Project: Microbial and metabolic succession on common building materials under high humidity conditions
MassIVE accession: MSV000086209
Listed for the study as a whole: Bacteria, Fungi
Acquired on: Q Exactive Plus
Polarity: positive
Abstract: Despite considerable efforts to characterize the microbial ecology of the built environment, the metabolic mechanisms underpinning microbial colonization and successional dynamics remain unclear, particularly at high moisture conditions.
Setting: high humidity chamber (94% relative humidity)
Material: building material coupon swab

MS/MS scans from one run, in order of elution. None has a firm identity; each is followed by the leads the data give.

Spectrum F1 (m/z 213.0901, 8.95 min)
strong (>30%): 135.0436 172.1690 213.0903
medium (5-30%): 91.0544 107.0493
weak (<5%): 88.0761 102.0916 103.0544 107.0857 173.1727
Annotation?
Ion C14H13O2+, likely [M+H]+ of C14H12O2; structure open.

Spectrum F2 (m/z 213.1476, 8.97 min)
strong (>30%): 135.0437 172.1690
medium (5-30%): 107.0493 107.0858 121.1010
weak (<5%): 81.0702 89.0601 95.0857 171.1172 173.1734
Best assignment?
The ion is C12H21O3+. This scan alone may not settle the call. Much of the strong signal is not assigned to this ion.

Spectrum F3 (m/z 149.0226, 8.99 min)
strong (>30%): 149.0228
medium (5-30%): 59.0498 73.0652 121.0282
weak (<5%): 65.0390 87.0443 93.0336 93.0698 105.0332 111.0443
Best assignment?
The ion is C8H5O3+.

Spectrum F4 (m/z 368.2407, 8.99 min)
strong (>30%): 138.0674 [C8H10O2+•] 167.1059 [C10H15O2+] 173.1316 [C13H17+] 199.1473 [C15H19+] 241.1956 [C18H25+] 269.1892 [C19H25O+] 287.1995 [C19H27O2+]
medium (5-30%): 107.0855 [C8H11+] 217.1580 [C15H21O+] 259.2047 [C18H27O+]
What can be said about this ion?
Best ion formula, uncertain: C20H34NO5+. This ion alone may not settle the call.

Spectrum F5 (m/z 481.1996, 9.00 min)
strong (>30%): 105.0335 [C7H5O+] 225.0901 [C15H13O2+] 237.0899 [C16H13O2+] 251.1059 [C17H15O2+] 375.1571 [C24H23O4+]
medium (5-30%): 137.0591 [C8H9O2+] 238.0968 239.1065 [C16H15O2+] 271.0965 [C16H15O4+] 372.1361 [C24H20O4+•]
Which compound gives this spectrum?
Ion C31H29O5+, likely [M+H]+ of C31H28O5; structure open.

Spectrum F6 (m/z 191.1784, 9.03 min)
strong (>30%): 107.0853 [C8H11+] 121.1009 [C9H13+] 135.1163 [C10H15+] 150.0261
medium (5-30%): 59.0497 93.0700 [C7H9+] 119.0489 119.0854 [C9H11+] 173.0956 191.1783 [C14H23+ (precursor)]
Identity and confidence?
Best ion formula, uncertain: C14H23+. This scan alone may not settle the call.

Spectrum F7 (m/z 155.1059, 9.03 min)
strong (>30%): 67.0548 [C5H7+] 95.0858 [C7H11+] 109.1013 [C8H13+] 113.9637 114.0913
medium (5-30%): 72.9375 81.0703 [C6H9+] 93.0701 [C7H9+] 137.0952 [C9H13O+] 155.1064 [C9H15O2+ (precursor)]
Annotation?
Ion C9H15O2+, likely [M+H]+ of C9H14O2; structure open.
Chance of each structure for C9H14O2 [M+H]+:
- 0.14 5-pent-1-enyloxolan-2-one, CCCC=CC1CCC(=O)O1
- 0.86 something else

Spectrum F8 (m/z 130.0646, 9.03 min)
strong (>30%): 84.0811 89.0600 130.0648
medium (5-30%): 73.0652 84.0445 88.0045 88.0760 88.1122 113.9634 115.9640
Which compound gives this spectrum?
Best ion formula, uncertain: C9H8N+. This spectrum alone may not be enough to confirm it. Much of the strong signal is not assigned to this ion.
